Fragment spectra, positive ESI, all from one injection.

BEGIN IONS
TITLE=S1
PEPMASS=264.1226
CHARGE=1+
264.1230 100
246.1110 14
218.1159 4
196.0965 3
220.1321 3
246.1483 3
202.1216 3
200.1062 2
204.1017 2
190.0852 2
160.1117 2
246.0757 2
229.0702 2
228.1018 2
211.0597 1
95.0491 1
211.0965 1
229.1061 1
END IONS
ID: The ion is C14H18NO4+. It comes off at 1.6 min.

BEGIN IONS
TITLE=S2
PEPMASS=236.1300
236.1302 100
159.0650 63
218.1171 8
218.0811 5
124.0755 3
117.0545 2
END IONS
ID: Unknown. It comes off at 1.4 min.

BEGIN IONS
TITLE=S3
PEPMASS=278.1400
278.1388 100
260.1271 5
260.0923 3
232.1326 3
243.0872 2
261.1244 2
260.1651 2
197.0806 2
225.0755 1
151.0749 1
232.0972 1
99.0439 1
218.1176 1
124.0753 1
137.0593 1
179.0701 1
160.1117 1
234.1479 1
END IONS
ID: Probably not a sample metabolite as such: calcium adduct ion, CaC12H25NO2Na+. It comes off at 1.5 min.

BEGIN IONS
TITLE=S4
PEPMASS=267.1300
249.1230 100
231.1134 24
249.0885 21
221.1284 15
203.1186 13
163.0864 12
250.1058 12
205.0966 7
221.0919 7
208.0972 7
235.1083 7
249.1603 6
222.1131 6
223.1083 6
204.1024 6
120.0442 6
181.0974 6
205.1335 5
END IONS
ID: Probably not a sample metabolite as such: calcium adduct ion, CaC10H27O3S+. It comes off at 1.5 min.

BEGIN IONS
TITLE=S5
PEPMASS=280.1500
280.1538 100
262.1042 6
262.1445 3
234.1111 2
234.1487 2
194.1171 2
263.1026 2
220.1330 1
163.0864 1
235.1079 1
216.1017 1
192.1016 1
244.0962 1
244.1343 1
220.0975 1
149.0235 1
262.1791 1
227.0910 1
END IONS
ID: Unassigned. It comes off at 1.5 min.

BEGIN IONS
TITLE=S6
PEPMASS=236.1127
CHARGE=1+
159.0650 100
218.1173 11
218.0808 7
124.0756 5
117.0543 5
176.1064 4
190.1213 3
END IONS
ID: [M+NH4]+ of C9H14O6, probably triacetin, CC(=O)OCC(COC(C)=O)OC(C)=O. It comes off at 1.4 min.
Peak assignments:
159.0650: C7H11O4+ loss of C2H7NO2
117.0543: C5H9O3+ loss of C4H9NO3
Chance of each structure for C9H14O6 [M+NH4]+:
triacetin, CC(=O)OCC(COC(C)=O)OC(C)=O, p=0.81
1,1-diacetyloxypropan-2-yl acetate, CC(=O)OC(C)C(OC(C)=O)OC(C)=O, p=0.04
not listed, p=0.15

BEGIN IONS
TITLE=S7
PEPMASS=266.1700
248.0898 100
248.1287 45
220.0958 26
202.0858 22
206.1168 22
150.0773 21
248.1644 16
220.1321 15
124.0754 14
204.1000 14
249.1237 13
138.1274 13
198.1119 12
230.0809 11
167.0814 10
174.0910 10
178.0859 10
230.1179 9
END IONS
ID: Small ions: 138.1274 C9H16N+. It comes off at 1.6 min.

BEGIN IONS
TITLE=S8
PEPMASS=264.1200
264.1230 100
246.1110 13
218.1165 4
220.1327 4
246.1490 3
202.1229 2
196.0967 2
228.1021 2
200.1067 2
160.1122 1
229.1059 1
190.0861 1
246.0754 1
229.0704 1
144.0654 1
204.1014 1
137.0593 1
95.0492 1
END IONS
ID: Likely formula C14H17NO4 ([M+H]+, ion C14H18NO4+). It comes off at 1.5 min.
Peak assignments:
264.1230: precursor
228.1021: C14H14NO2+ loss of 2 H2O
220.1327: C13H18NO2+ loss of CO2
218.1165: C13H16NO2+ loss of CH2O2
204.1014: C12H14NO2+ loss of C2H4O2
202.1229: C13H16NO+ loss of CH2O3
200.1067: C13H14NO+ loss of CH2O2 + H2O
196.0967: C10H14NO3+ loss of C4H4O
190.0861: C11H12NO2+ loss of C3H6O2
160.1122: C11H14N+ loss of C3H4O4
144.0654: C6H10NO3+ loss of C8H8O
137.0593: C8H9O2+ loss of C6H9NO2
95.0492: C6H7O+ loss of C8H11NO3

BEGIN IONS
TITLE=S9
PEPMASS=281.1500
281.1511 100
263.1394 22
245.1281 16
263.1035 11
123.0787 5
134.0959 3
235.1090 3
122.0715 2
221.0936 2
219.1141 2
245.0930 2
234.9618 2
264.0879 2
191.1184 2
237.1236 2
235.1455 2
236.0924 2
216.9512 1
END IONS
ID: Losses from the precursor: H2O to 263.1394, 2 H2O to 245.1281, C2H6O to 235.1090. Small ions: 134.0959 C9H12N+, 122.0715 C6H8N3+. It comes off at 1.5 min.

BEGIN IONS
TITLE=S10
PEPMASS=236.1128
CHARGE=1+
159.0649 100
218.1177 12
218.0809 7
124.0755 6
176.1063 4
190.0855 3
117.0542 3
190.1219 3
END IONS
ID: [M+NH4]+ of C9H14O6, probably triacetin, CC(=O)OCC(COC(C)=O)OC(C)=O. It comes off at 1.5 min.
Peak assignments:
159.0649: C7H11O4+ loss of C2H7NO2
Chance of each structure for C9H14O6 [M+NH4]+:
triacetin, CC(=O)OCC(COC(C)=O)OC(C)=O, p=0.81
1,1-diacetyloxypropan-2-yl acetate, CC(=O)OC(C)C(OC(C)=O)OC(C)=O, p=0.04
not listed, p=0.15

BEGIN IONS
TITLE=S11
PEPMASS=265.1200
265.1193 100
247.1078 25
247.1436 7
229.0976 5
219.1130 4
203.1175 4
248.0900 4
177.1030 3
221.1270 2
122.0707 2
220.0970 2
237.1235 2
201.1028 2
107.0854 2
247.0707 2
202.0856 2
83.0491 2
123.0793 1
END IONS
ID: Losses from the precursor: 2 H2O to 229.0976. Small ions: 122.0707 C6H8N3+, 107.0854 C8H11+, 83.0491 C5H7O+. It comes off at 1.5 min.

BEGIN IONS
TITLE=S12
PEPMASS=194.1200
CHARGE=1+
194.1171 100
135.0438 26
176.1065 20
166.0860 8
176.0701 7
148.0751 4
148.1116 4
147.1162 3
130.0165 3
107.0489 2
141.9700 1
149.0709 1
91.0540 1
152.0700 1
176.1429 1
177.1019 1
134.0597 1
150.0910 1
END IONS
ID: Likely formula C11H15NO2 ([M+H]+, ion C11H16NO2+). It comes off at 1.5 min.
Peak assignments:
194.1171: precursor
176.1065: C11H14NO+ loss of H2O
166.0860: C9H12NO2+ loss of C2H4
152.0700: C8H10NO2+ loss of C3H6
150.0910: C9H12NO+ loss of C2H4O
148.1116: C10H14N+ loss of CH2O2
148.0751: C9H10NO+ loss of C2H6O
135.0438: C8H7O2+ loss of C3H9N
134.0597: C8H8NO+ loss of C3H8O
107.0489: C7H7O+ loss of C4H9NO
91.0540: C7H7+ loss of C4H9NO2

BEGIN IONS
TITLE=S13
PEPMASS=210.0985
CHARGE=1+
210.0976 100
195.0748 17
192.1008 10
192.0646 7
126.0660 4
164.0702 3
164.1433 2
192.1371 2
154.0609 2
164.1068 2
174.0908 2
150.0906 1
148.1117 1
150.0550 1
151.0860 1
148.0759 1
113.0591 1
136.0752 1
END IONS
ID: Likely formula C8H11N5O2 ([M+H]+, ion C8H12N5O2+). It comes off at 1.6 min.
Peak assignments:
210.0976: precursor
195.0748: C7H9N5O2+•
192.0646: C8H8N4O2+•
154.0609: C6H8N3O2+ loss of C2H4N2
126.0660: C5H8N3O+ loss of C3H4N2O
Chance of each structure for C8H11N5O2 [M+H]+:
8-Aminocaffeine, Cn1c(=O)c2c(nc(N)n2C)n(C)c1=O, p=0.07
8-hydroxy-6-imino-1,3,9-trimethylpurin-2-one, Cn1c(=N)c2nc(O)n(C)c2n(C)c1=O, p=0.05
2-amino-6-methoxy-7,9-dimethylpurin-8-one, COc1nc(N)nc2c1n(C)c(=O)n2C, p=0.04
not listed, p=0.84

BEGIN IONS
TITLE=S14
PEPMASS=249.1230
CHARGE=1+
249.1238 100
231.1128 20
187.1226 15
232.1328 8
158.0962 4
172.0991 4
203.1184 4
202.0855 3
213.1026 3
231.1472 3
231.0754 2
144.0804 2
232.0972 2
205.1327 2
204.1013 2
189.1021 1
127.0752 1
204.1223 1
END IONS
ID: Likely formula C13H16N2O3 ([M+H]+, ion C13H17N2O3+). It comes off at 1.5 min.
Peak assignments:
249.1238: precursor
232.0972: C13H14NO3+ loss of NH3
231.1128: C13H15N2O2+ loss of H2O
213.1026: C13H13N2O+ loss of 2 H2O
205.1327: C12H17N2O+ loss of CO2
204.1013: C12H14NO2+ loss of CH3NO
203.1184: C12H15N2O+ loss of CH2O2
202.0855: C12H12NO2+ loss of CH5NO
189.1021: C11H13N2O+ loss of C2H4O2
187.1226: C12H15N2+ loss of CH2O3
172.0991: C11H12N2+•
158.0962: C11H12N+ loss of C2H5NO3
144.0804: C10H10N+ loss of C3H7NO3
127.0752: C7H11O2+ loss of C6H6N2O

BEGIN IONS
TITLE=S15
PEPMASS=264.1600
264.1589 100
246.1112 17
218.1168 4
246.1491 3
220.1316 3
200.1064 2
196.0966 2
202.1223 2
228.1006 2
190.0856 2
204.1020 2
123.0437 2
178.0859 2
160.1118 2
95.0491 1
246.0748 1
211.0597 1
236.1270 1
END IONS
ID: Tentative composition C15H22NO3+. It comes off at 1.6 min.

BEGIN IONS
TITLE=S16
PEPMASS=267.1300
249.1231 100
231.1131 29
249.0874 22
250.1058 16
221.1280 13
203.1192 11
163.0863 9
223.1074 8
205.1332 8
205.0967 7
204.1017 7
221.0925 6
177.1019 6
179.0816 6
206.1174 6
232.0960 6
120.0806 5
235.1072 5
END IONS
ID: Probably not a sample metabolite as such: calcium adduct ion, CaC10H27O3S+. It comes off at 1.4 min.

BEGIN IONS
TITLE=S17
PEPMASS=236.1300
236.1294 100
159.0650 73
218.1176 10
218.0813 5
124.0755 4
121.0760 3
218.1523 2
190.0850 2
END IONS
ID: Unknown. It comes off at 1.6 min.

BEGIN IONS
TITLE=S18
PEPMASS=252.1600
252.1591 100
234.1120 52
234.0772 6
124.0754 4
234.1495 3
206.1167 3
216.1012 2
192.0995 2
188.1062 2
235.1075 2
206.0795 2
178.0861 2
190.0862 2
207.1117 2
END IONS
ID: Tentative composition C14H22NO3+. It comes off at 1.6 min.

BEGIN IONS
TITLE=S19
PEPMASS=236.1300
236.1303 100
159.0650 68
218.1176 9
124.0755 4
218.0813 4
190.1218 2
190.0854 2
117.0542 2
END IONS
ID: No annotation. It comes off at 1.5 min.

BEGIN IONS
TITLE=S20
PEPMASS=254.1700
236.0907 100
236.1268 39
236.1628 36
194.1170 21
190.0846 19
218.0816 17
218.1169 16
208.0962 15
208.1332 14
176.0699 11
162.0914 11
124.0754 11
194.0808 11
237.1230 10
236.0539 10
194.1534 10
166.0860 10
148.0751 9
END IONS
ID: Not annotated. It comes off at 1.4 min.

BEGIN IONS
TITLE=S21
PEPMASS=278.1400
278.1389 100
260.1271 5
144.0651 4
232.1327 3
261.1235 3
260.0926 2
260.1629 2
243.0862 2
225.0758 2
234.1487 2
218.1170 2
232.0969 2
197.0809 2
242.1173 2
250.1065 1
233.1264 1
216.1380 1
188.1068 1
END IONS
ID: Tentative composition C15H20NO4+. It comes off at 1.4 min.
Peak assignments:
278.1389: precursor
260.1271: C15H18NO3+ loss of H2O
250.1065: C13H16NO4+ loss of C2H4
242.1173: C15H16NO2+ loss of 2 H2O
234.1487: C14H20NO2+ loss of CO2
232.1327: C14H18NO2+ loss of CH2O2
232.0969: C13H14NO3+ loss of C2H6O
218.1170: C13H16NO2+ loss of C2H4O2
216.1380: C14H18NO+ loss of CH2O3
197.0809: C10H13O4+ loss of C5H7N
188.1068: C12H14NO+ loss of C3H6O3
144.0651: C6H10NO3+ loss of C9H10O

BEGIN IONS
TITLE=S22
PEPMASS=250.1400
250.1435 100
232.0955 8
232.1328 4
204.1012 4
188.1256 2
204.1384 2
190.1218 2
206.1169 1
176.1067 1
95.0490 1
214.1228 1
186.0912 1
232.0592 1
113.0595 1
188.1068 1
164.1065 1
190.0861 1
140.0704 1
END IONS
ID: Small ions: 140.0704 C7H10NO2+, 113.0595 C6H9O2+, 95.0490 C6H7O+. It comes off at 1.5 min.

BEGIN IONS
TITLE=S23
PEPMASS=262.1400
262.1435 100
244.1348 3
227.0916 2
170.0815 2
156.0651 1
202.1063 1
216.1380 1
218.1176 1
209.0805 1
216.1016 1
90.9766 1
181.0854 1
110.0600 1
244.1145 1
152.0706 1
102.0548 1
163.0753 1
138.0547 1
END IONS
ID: Small ions: 156.0651 C7H10NO3+, 152.0706 C8H10NO2+, 138.0547 C7H8NO2+, 110.0600 C6H8NO+, 102.0548 C4H8NO2+. It comes off at 1.4 min.

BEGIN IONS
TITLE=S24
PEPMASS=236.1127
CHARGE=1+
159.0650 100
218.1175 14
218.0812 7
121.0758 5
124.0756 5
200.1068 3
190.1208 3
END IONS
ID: [M+NH4]+ of C9H14O6, probably triacetin, CC(=O)OCC(COC(C)=O)OC(C)=O. It comes off at 1.6 min.
Peak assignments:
159.0650: C7H11O4+ loss of C2H7NO2
Chance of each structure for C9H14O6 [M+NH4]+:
triacetin, CC(=O)OCC(COC(C)=O)OC(C)=O, p=0.80
1,1-diacetyloxypropan-2-yl acetate, CC(=O)OC(C)C(OC(C)=O)OC(C)=O, p=0.04
not listed, p=0.16

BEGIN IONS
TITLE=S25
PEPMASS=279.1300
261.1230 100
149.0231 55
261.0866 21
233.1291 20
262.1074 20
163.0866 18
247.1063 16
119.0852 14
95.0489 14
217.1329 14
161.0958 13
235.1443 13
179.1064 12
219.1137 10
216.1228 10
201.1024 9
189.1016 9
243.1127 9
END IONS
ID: Small ions: 119.0852 C9H11+, 95.0489 C6H7O+. It comes off at 1.5 min.
